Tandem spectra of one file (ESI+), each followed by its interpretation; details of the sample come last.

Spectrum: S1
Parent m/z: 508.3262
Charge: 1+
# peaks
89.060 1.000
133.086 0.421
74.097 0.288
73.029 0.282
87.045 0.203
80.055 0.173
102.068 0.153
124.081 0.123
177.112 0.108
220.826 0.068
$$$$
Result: Candidate ion formulas, none certain: C28H46NO7+, score 0.14. Fragments with one fitting formula: 133.086 C6H13O3+, 89.060 C4H9O2+, 87.045 C4H7O2+. Possible markers: 133.086 (polyethylene glycol unit), 89.060 (polyethylene glycol unit). It comes off at 5.7 min.

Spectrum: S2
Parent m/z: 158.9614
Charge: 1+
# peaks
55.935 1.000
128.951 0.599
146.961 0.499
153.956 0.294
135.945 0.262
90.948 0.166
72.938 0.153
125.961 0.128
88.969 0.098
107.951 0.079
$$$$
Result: Reads as inorganic or metal-containing ion. (p = 0.80). It comes off at 5.7 min.

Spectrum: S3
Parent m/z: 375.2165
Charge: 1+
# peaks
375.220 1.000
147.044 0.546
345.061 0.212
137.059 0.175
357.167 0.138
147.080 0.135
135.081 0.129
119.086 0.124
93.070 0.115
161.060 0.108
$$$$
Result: Fragments with one fitting formula: 135.081 C9H11O+, 119.086 C9H11+, 93.070 C7H9+. It comes off at 5.8 min.

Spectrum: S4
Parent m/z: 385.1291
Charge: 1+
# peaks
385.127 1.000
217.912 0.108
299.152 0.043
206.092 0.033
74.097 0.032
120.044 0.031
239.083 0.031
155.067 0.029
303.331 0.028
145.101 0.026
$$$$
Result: Fragments with one fitting formula: 145.101 C11H13+, 74.097 C4H12N+. It comes off at 5.8 min.

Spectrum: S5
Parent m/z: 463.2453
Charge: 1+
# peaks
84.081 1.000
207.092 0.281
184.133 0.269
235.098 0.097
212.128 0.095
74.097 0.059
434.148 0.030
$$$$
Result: Likely formula C25H30N6O3 ([M+H]+, ion C25H31N6O3+). (p = 0.80). It comes off at 5.8 min.
Peaks:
  235.098 = C14H11N4+
  212.128 = C11H18NO3+
  207.092 = C14H11N2+
  184.133 = C10H18NO2+
  84.081 = C5H10N+
  74.097 = C4H12N+

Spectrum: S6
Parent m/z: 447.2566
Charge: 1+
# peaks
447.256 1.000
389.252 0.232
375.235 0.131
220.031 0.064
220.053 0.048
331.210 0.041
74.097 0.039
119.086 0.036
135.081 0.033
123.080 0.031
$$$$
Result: Likely formula C20H40O9 ([M+Na]+, ion C20H40NaO9+). A better scan would help confirm this. (p = 0.90). It comes off at 5.8 min.
Peaks:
  447.256 = C20H40NaO9+ (precursor)
  389.252 = C18H38NaO7+ (C2H2O2 lost)
  375.235 = C17H36NaO7+ (C3H4O2 lost)
  331.210 = C15H32NaO6+ (C5H8O3 lost)
  135.081 = C9H11O+
  123.080 = C8H11O+
  119.086 = C9H11+
Structure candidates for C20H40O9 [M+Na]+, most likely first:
  CCC(C)COCCOCCOCCOCCOCCOCCOCCC(=O)O: 30%
  CCCCCCOCCOCCOCCOCCOCCOCCOCC(=O)O: 14%
  CCCCCOCCOCCOCCOCCOCCOCCOCCC(=O)O: 6%
  none of these: 50%

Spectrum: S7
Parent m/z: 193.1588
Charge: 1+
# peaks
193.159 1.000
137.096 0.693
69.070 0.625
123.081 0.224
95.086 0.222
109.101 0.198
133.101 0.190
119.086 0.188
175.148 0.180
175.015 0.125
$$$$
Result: Tentatively Ionone, CC(=O)C=CC1C(C)=CCCC1(C)C (C13H20O, [M+H]+). (p = 0.53). It comes off at 6.0 min.
Peaks:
  193.159 = C13H21O+ (precursor)
  175.148 = C13H19+ (H2O lost)
  137.096 = C9H13O+ (C4H8 lost)
  133.101 = C10H13+ (C3H8O lost)
  123.081 = C8H11O+ (C5H10 lost)
  119.086 = C9H11+ (C4H10O lost)
  109.101 = C8H13+ (C5H8O lost)
  95.086 = C7H11+ (C6H10O lost)
  69.070 = C5H9+ (C8H12O lost)
Structure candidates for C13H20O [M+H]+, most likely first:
  Ionone, CC(=O)C=CC1C(C)=CCCC1(C)C: 53%
  Cycloionone, CC1=CC=C2C(C)(C)CCCC2(C)O1: 6%
  none of these: 41%

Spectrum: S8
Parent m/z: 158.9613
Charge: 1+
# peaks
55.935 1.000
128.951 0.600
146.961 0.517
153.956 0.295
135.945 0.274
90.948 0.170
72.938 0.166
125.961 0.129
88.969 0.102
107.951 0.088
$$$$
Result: Reads as inorganic or metal-containing ion. (p = 0.80). It comes off at 6.1 min.

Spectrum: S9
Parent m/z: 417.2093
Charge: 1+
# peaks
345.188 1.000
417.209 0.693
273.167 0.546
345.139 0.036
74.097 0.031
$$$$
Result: Likely formula C18H34O9 ([M+Na]+, ion C18H34NaO9+). (p = 0.76). It comes off at 6.1 min.
Peaks:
  417.209 = C18H34NaO9+ (precursor)
  345.188 = C15H30NaO7+ (C3H4O2 lost)
  273.167 = C12H26NaO5+ (C6H8O4 lost)
Structure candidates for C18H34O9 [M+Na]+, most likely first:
  C=CCOCCOCCOCCOCCOCCOCCOCCC(=O)O: 9%
  CCCCOCCOCCOCCOCCOCCC(=O)OCCC(=O)O (in silico): 4%
  none of these: 87%

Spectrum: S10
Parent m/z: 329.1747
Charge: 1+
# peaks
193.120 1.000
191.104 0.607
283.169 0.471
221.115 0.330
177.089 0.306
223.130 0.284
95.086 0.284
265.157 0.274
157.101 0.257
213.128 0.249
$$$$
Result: Ion formula C20H25O4+; adduct and structure open. It comes off at 6.2 min.

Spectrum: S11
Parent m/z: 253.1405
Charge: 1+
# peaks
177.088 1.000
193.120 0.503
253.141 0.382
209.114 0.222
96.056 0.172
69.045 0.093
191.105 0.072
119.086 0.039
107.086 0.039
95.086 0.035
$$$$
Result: Candidate ion formulas, none certain: C10H17N6O2+, score 0.22. Neutral losses: C2H4O2 to 193.120. Fragments with one fitting formula: 96.056 C4H6N3+. It comes off at 6.2 min.

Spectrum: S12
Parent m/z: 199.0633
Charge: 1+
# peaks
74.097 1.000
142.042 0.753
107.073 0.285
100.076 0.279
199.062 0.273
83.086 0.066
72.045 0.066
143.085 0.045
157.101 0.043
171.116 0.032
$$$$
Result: Likely formula C9H11ClN2O ([M+H]+, ion C9H12ClN2O+). (p = 0.96). It comes off at 6.3 min.
Peaks:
  199.062 = C9H12ClN2O+ (precursor)
  142.042 = C7H9ClN+ (C2H3NO lost)
  107.073 = C7H9N+•
  100.076 = C5H10NO+ (C4H2ClN lost)
  83.086 = C6H11+ (C3HClN2O lost)
  72.045 = C3H6NO+ (C6H6ClN lost)
Structure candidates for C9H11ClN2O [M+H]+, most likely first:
  3-(3-chloro-4-methylphenyl)-1-methylurea, CNC(=O)Nc1ccc(C)c(Cl)c1: 10%
  none of these: 90%

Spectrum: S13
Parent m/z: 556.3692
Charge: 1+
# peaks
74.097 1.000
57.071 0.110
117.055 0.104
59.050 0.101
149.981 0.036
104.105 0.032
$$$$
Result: Tentative composition C26H54NO11+. Another ion of the same compound would help confirm this. (p = 0.77). It comes off at 6.3 min.
Peaks:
  117.055 = C5H9O3+
  74.097 = C4H12N+
  59.050 = C3H7O+
  57.071 = C4H9+

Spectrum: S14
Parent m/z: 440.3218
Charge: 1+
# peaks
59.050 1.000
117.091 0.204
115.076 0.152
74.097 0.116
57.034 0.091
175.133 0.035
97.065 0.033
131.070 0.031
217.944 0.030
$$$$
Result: Tentative composition C21H46NO8+. (p = 0.61). It comes off at 6.4 min.
Peaks:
  117.091 = C6H13O2+
  115.076 = C6H11O2+
  59.050 = C3H7O+
  57.034 = C3H5O+

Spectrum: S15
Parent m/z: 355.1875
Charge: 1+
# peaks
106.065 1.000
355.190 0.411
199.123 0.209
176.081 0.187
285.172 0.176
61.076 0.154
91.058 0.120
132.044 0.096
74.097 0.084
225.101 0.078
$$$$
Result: Ion formula C20H28NaO4+; adduct and structure open. Another ion of the same compound would help confirm this. Some main peaks are unassigned, so the spectrum may be mixed. It comes off at 6.5 min.

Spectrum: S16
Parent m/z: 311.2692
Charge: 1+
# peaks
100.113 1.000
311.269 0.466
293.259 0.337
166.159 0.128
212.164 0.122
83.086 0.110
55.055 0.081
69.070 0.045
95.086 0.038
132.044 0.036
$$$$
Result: Likely formula C18H34N2O2 ([M+H]+, ion C18H35N2O2+). (p = 0.87). It comes off at 6.5 min.
Peaks:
  311.269 = C18H35N2O2+ (precursor)
  293.259 = C18H33N2O+ (H2O lost)
  212.164 = C12H22NO2+ (C6H13N lost)
  166.159 = C11H20N+ (C7H15NO2 lost)
  100.113 = C6H14N+
  83.086 = C6H11+
  69.070 = C5H9+
  55.055 = C4H7+
Structure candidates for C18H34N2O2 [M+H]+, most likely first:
  1,8-diazacycloicosane-9,20-dione, O=C1CCCCCCCCCCC(=O)NCCCCCCN1: 52%
  none of these: 48%

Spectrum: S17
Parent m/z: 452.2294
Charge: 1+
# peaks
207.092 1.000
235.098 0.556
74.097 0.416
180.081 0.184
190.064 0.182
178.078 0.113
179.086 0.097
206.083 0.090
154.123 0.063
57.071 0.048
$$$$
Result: [M+H]+ of C24H29N5O4, probably Valeryl-4-hydroxyvalsartan, CC(O)CCC(=O)N(Cc1ccc(-c2ccccc2-c2nn[nH]n2)cc1)C(C(=O)O)C(C)C. Class: Carboxylic acids and derivatives. (p = 0.90). It comes off at 6.5 min.
Peaks:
  235.098 = C14H11N4+
  207.092 = C14H11N2+
  190.064 = C14H8N+
  180.081 = C13H10N+
  179.086 = C14H11+
  178.078 = C14H10+•
  154.123 = C9H16NO+
  74.097 = C4H12N+
  57.071 = C4H9+
Structure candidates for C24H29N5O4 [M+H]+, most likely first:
  Valeryl-4-hydroxyvalsartan, CC(O)CCC(=O)N(Cc1ccc(-c2ccccc2-c2nn[nH]n2)cc1)C(C(=O)O)C(C)C: 90%
  none of these: 10%

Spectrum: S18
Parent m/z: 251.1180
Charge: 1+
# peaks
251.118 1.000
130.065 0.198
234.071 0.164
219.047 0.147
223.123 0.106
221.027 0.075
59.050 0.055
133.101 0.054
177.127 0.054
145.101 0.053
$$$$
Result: Neutral losses: CO to 223.123. Fragments with one fitting formula: 145.101 C11H13+, 133.101 C10H13+, 130.065 C9H8N+, 59.050 C3H7O+. Possible markers: 130.065 (indole methylene). It comes off at 6.6 min.

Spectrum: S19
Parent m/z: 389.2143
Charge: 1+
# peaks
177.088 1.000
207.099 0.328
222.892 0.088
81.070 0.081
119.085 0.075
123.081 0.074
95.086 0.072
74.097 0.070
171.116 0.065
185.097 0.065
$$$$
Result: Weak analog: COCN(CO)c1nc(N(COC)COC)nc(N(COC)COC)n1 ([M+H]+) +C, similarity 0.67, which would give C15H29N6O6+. Fragments with one fitting formula: 123.081 C8H11O+, 119.085 C9H11+, 95.086 C7H11+, 81.070 C6H9+, 74.097 C4H12N+. It comes off at 6.6 min.

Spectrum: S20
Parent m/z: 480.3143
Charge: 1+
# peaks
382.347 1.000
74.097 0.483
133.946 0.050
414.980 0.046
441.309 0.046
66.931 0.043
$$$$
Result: Tentative composition C27H46NO4S+. (p = 0.66). It comes off at 6.7 min.
Peaks:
  382.347 = C27H44N+ (H2O4S lost)
  74.097 = C4H12N+

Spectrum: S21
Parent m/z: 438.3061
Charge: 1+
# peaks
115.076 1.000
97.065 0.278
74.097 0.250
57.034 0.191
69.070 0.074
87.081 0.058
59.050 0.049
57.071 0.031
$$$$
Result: Candidate ion formulas, none certain: C21H44NO8+, score 0.53. If C21H44NO8+: fragment formulas: 115.076 C6H11O2+, 97.065 C6H9O+, 87.081 C5H11O+, 69.070 C5H9+, 59.050 C3H7O+, 57.034 C3H5O+. It comes off at 6.8 min.

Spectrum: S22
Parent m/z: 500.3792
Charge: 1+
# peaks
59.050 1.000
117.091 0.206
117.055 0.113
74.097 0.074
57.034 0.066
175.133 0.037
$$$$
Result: [M+NH4]+ of C24H50O9, probably PPG (8), CC(O)COC(C)COC(C)COC(C)COC(C)COC(C)COC(C)COC(C)CO. (p = 0.71). It comes off at 6.8 min.
Peaks:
  117.091 = C6H13O2+
  117.055 = C5H9O3+
  59.050 = C3H7O+
  57.034 = C3H5O+
Structure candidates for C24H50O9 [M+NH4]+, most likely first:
  PPG (8), CC(O)COC(C)COC(C)COC(C)COC(C)COC(C)COC(C)COC(C)CO: 71%
  CC(O)COC(C)COC(C)COC(C)COCC(C)OCC(C)OCC(C)OCC(C)O: 6%
  none of these: 23%

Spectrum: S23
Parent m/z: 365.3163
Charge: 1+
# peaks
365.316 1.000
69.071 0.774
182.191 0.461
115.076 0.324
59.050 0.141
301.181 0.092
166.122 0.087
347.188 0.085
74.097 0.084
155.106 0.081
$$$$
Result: Likely formula C22H40N2O2 ([M+H]+, ion C22H41N2O2+). (p = 0.81). It comes off at 6.9 min.
Peaks:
  365.316 = C22H41N2O2+ (precursor)
  182.191 = C12H24N+ (C10H17NO2 lost)
  166.122 = C10H16NO+ (C12H25NO lost)
  155.106 = C9H15O2+
  115.076 = C6H11O2+
  74.097 = C4H12N+
  69.071 = C5H9+
  59.050 = C3H7O+
Structure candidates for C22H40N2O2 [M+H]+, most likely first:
  CC1(C)CC2(CC(C)(C)N1)OC1(CCCCCCCCCCC1)NC2=O: 49%
  CC1(C)NCCC2(OC3(CCCCCCCCCCC3)NC2=O)C1(C)C: 3%
  none of these: 48%

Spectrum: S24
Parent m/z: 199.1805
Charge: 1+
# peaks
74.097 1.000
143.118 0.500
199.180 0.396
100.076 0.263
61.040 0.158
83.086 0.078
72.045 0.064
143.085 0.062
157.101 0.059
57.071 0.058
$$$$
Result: Likely formula C11H22N2O ([M+H]+, ion C11H23N2O+). Class: Organic carbonic acids and derivatives. (p = 0.89). It comes off at 7.0 min.
Peaks:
  199.180 = C11H23N2O+ (precursor)
  143.118 = C7H15N2O+ (C4H8 lost)
  100.076 = C5H10NO+ (C6H13N lost)
  83.086 = C6H11+ (C5H12N2O lost)
  74.097 = C4H12N+ (C7H11NO lost)
  72.045 = C3H6NO+ (C8H17N lost)
  57.071 = C4H9+ (C7H14N2O lost)
Structure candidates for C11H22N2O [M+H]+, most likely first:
  3-cyclohexyl-1,1-diethylurea, CCN(CC)C(=O)NC1CCCCC1: 20%
  none of these: 80%

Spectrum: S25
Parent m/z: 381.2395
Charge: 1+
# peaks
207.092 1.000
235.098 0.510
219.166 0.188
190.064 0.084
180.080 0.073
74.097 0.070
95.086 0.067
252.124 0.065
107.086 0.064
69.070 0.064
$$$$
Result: Fragments with one fitting formula: 107.086 C8H11+, 95.086 C7H11+, 74.097 C4H12N+, 69.070 C5H9+. It comes off at 7.0 min.

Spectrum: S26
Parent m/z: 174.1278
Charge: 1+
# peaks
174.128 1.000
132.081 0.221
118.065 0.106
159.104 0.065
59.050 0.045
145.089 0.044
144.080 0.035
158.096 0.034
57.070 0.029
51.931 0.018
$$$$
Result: [M+H]+ of C12H15N; probably 2,2,4-Trimethyl-1,2-dihydroquinoline, CC1=CC(C)(C)Nc2ccccc21 or a near isomer. (p = 0.71). It comes off at 7.2 min.
Peaks:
  174.128 = C12H16N+ (precursor)
  159.104 = C11H13N+•
  158.096 = C11H12N+ (CH4 lost)
  145.089 = C10H11N+•
  144.080 = C10H10N+ (C2H6 lost)
  132.081 = C9H10N+ (C3H6 lost)
  118.065 = C8H8N+ (C4H8 lost)
  57.070 = C4H9+ (C8H7N lost)
Structure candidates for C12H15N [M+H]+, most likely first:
  2,2,4-Trimethyl-1,2-dihydroquinoline, CC1=CC(C)(C)Nc2ccccc21: 47%
  none of these: 53%

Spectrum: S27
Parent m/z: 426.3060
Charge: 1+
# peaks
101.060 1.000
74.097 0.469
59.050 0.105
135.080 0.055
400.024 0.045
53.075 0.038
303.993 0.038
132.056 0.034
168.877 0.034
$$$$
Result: Fragments with one fitting formula: 101.060 C5H9O2+, 59.050 C3H7O+. It comes off at 7.2 min.

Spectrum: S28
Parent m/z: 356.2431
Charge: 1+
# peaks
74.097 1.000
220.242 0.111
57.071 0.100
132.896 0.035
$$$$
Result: Likely formula C19H33NO5 ([M+H]+, ion C19H34NO5+). (p = 0.73). It comes off at 7.2 min.
Peaks:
  74.097 = C4H12N+
  57.071 = C4H9+

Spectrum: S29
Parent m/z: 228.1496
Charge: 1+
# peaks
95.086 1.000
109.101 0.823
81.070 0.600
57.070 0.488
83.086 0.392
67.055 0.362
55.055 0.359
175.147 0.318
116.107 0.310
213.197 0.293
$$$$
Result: Tentative composition C14H18N3+. (p = 0.59). It comes off at 7.2 min.
Peaks:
  109.101 = C8H13+ (C6H5N3 lost)
  95.086 = C7H11+ (C7H7N3 lost)
  83.086 = C6H11+ (C8H7N3 lost)
  81.070 = C6H9+ (C8H9N3 lost)
  67.055 = C5H7+ (C9H11N3 lost)
  57.070 = C4H9+ (C10H9N3 lost)
  55.055 = C4H7+ (C10H11N3 lost)

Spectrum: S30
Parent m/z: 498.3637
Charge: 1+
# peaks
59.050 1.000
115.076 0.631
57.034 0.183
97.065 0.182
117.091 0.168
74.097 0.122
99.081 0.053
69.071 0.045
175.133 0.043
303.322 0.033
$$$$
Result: Likely formula C24H48O9 ([M+NH4]+, ion C24H52NO9+). (p = 0.87). It comes off at 7.3 min.
Peaks:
  175.133 = C9H19O3+
  117.091 = C6H13O2+
  115.076 = C6H11O2+
  99.081 = C6H11O+
  97.065 = C6H9O+
  69.071 = C5H9+
  59.050 = C3H7O+
  57.034 = C3H5O+

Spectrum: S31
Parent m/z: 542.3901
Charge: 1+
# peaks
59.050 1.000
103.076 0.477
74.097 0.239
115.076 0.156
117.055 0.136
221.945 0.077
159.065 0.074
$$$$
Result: Fragments with one fitting formula: 159.065 C7H11O4+, 117.055 C5H9O3+, 115.076 C6H11O2+, 103.076 C5H11O2+. It comes off at 7.3 min.

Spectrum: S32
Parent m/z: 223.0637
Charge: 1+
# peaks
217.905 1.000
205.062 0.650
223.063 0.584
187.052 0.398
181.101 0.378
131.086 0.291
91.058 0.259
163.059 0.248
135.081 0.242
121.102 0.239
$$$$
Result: Fragments with one fitting formula: 135.081 C9H11O+, 131.086 C10H11+. It comes off at 7.4 min.

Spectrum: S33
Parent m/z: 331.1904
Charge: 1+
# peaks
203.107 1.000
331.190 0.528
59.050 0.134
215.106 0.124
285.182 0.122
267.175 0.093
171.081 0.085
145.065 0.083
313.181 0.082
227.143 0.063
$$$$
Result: Tentatively 15-Hydroxy-7-oxodehydroabietic acid, CC(C)(O)c1ccc2c(c1)C(=O)CC1C(C)(C(=O)O)CCCC21C (C20H26O4, [M+H]+). Class: Prenol lipids. (p = 0.55). It comes off at 7.4 min.
Peaks:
  331.190 = C20H27O4+ (precursor)
  313.181 = C20H25O3+ (H2O lost)
  267.175 = C19H23O+ (CH2O2 + H2O lost)
  227.143 = C16H19O+ (C4H8O3 lost)
  215.106 = C14H15O2+ (C6H12O2 lost)
  203.107 = C13H15O2+ (C7H12O2 lost)
  171.081 = C12H11O+ (C8H16O3 lost)
  145.065 = C10H9O+ (C10H18O3 lost)
  59.050 = C3H7O+
Structure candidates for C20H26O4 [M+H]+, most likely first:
  15-Hydroxy-7-oxodehydroabietic acid, CC(C)(O)c1ccc2c(c1)C(=O)CC1C(C)(C(=O)O)CCCC21C: 55%
  none of these: 45%

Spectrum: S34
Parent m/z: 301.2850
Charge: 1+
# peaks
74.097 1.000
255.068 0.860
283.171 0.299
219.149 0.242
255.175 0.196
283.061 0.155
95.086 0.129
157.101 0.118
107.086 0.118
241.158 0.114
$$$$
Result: Fragments with one fitting formula: 95.086 C7H11+. It comes off at 7.4 min.

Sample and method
Source given for the study: environmental samples
Acquired on: Q Exactive HF
Study design: Comparison of three solid phase extraction sorbents (C18, HLB, PPL) for extracting dissolved organic matter from river water for non-targeted LC-MS/MS. Two water types (RH2O and aH2O) were extracted with each sorbent, alongside blanks and a QC mix.
Preparation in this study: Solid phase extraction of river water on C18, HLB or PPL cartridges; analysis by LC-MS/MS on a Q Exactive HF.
Extract: C18 solid phase extraction
Material: river water dissolved organic matter
Dataset: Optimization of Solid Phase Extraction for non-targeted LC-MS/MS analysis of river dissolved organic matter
